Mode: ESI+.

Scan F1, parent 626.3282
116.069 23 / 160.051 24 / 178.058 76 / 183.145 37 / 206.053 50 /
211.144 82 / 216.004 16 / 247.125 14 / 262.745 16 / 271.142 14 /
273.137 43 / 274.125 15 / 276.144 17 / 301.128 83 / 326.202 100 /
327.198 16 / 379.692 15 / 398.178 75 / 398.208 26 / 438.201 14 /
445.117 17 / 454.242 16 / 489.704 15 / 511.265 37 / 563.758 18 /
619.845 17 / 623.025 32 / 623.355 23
C31H44N7O7+; most likely C31H43N7O7 as [M+H]+. No structure assigned. This scan alone may not settle the call. Confidence 0.78. Elutes at 190 s.
Fragment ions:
  116.069: C5H10NO2+
  160.051: C10H8O2+•
  211.144: C11H19N2O2+
  247.125: C10H19N2O5+
  271.142: C16H19N2O2+
  276.144: C13H18N5O2+
  327.198: C15H27N4O4+
  398.178: C20H24N5O4+

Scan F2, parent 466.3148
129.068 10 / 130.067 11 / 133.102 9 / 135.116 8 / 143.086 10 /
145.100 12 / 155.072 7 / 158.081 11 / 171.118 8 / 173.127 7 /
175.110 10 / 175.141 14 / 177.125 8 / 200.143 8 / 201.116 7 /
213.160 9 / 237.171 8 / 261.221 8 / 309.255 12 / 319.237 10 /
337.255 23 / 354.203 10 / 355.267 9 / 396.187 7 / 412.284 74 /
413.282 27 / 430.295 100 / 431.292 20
The ion is C26H44NO6+. This scan alone may not settle the call. Elutes at 185 s.

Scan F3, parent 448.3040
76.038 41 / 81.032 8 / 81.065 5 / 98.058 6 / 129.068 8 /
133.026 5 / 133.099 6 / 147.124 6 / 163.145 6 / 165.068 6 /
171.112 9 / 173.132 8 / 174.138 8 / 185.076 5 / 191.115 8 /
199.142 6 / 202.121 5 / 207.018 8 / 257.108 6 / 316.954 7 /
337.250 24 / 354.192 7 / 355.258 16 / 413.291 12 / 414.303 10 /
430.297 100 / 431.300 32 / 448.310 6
Tentative composition C26H42NO5+. Elutes at 197 s.

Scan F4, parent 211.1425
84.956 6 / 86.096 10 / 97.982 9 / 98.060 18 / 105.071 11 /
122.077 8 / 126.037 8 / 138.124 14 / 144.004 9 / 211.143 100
The ion is C11H19N2O2+. This scan alone may not settle the call. Elutes at 185 s.

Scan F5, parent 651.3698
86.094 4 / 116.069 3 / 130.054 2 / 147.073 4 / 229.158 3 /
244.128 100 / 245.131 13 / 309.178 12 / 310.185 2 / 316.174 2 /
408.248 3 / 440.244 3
C31H51N6O9+; most likely C31H50N6O9 as [M+H]+. No structure assigned. Confidence 0.89. Elutes at 182 s.

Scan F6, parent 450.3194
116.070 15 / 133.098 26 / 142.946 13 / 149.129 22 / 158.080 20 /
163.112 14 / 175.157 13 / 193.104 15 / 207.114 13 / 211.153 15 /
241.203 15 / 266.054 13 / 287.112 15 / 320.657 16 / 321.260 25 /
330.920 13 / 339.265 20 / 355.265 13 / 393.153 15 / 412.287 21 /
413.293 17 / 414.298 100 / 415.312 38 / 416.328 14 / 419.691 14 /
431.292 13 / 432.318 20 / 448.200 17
Tentative composition C26H44NO5+. Elutes at 195 s.

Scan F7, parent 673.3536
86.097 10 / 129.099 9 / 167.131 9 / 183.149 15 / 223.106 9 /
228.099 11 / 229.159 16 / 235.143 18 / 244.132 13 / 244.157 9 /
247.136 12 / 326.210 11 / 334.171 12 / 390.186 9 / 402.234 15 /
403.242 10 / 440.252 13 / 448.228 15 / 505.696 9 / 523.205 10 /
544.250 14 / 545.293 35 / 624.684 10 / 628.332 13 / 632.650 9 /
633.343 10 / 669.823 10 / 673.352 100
C31H50N6NaO9+; most likely C31H50N6O9 as [M+Na]+. No structure assigned. This ion alone may not settle the call. Confidence 0.87. Elutes at 183 s.
Fragment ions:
  244.132: C15H18NO2+
  326.210: C21H28NO2+
  523.205: C20H32N6NaO9+
  633.343: C30H50N4NaO9+ (CN2 lost)
  673.352: C31H50N6NaO9+ precursor

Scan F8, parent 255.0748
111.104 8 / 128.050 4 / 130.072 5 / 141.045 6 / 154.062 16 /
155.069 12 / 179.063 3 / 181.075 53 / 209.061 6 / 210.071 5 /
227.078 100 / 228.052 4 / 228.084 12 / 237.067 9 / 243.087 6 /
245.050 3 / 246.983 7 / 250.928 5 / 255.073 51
C14H11N2O3+; most likely C14H10N2O3 as [M+H]+. No structure assigned. This scan alone may not settle the call. Confidence 0.89. Elutes at 188 s.
Fragment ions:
  181.075: C12H9N2+ (C2H2O3 lost)
  227.078: C13H11N2O2+ (CO lost)
  255.073: C14H11N2O3+ precursor
Chance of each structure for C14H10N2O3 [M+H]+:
  5% O=C(O)c1cc2c([nH]c3ccccc32)c(C=CO)n1 (in silico)
  5% 9H-Pyrido(3,4-b)indole-3-carboxylic acid, 1-acetyl-, CC(=O)c1nc(C(=O)O)cc2c1[nH]c1ccccc12
  3% 5-methyl-4-oxo-1H-1,10-phenanthroline-2-carboxylic acid, Cc1cc2cccnc2c2[nH]c(C(=O)O)cc(=O)c12
  87% none of these

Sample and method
Instrument: maXis
This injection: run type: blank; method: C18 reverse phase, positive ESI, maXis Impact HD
Title: HMP cultures full set
Keywords: bacteria, cultures, gut
